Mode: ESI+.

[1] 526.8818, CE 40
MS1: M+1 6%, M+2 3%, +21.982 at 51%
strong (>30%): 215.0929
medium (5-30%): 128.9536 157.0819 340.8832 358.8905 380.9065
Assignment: Likely inorganic or metal-containing ion. This scan alone may not settle the call. Elutes at 24.3 min.

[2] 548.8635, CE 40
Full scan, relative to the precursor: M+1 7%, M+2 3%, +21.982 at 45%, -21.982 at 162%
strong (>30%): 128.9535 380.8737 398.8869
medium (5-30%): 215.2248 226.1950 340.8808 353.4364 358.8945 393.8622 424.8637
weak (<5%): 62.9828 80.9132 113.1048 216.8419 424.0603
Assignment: Likely inorganic or metal-containing ion. Elutes at 24.4 min.

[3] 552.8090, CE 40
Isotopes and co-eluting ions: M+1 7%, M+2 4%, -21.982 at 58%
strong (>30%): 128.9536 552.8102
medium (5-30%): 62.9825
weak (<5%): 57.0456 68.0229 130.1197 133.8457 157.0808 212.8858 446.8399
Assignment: Likely inorganic or metal-containing ion. Elutes at 24.5 min.

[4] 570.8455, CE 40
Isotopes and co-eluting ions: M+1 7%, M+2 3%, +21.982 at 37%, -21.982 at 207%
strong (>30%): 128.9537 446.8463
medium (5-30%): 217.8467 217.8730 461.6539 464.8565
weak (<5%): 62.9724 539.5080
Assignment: Likely inorganic or metal-containing ion. Elutes at 24.4 min.

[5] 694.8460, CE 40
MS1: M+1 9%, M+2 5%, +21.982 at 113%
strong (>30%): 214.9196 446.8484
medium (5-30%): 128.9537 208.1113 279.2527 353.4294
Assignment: Likely inorganic or metal-containing ion. Elutes at 24.4 min.

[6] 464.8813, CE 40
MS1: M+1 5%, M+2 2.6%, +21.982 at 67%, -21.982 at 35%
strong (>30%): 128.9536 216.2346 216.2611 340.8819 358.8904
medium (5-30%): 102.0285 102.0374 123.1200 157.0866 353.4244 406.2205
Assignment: Likely inorganic or metal-containing ion. Elutes at 24.3 min.

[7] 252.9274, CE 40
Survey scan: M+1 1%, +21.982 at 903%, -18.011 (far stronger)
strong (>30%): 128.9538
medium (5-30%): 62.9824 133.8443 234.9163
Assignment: Likely inorganic or metal-containing ion. Elutes at 24.4 min.

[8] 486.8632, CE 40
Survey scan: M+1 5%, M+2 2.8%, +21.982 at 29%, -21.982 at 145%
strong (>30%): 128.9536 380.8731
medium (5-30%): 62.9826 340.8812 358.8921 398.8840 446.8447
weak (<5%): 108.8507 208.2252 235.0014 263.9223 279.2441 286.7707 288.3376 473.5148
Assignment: Likely inorganic or metal-containing ion. Elutes at 24.4 min.

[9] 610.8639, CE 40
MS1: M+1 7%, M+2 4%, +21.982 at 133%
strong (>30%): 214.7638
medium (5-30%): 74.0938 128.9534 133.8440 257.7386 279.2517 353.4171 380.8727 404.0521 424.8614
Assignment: Likely inorganic or metal-containing ion. Elutes at 24.4 min.

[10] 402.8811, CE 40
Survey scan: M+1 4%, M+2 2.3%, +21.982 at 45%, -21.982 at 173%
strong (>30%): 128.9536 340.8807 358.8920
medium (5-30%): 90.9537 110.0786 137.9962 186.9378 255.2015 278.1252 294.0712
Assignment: Likely inorganic or metal-containing ion. Elutes at 24.3 min.

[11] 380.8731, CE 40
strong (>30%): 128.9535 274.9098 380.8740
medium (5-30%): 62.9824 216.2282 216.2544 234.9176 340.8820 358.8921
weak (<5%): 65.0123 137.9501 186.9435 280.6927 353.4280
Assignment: Likely inorganic or metal-containing ion. The spectrum may be mixed. Elutes at 24.3 min.

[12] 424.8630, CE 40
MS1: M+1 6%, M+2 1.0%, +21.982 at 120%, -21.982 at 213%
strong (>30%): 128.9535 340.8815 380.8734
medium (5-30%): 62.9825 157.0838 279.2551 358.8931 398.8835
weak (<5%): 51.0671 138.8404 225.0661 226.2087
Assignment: Likely inorganic or metal-containing ion. Elutes at 24.4 min.

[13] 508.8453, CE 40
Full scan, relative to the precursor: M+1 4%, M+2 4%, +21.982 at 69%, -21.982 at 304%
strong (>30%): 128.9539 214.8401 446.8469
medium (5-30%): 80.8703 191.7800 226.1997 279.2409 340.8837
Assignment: Likely inorganic or metal-containing ion. Elutes at 24.5 min.

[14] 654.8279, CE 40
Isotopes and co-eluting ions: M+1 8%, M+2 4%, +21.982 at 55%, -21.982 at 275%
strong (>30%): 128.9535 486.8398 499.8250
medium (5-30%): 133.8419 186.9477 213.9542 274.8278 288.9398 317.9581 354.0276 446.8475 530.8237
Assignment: Likely inorganic or metal-containing ion. Elutes at 24.5 min.

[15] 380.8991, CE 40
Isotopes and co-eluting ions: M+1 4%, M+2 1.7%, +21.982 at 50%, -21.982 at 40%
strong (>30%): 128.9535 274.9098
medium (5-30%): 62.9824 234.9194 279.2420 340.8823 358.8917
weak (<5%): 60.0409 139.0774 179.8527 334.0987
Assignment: Likely inorganic or metal-containing ion. Elutes at 24.3 min.

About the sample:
Acquired on: Thermo Q Exactive Orbitrap
Material: DMEM with 10% fetal bovine serum
Run type: medium control
Run details: chromatography: HILIC; SeQuant ZIC-pHILIC 5um polymer, 150x2.1mm; group: +DON
Dataset: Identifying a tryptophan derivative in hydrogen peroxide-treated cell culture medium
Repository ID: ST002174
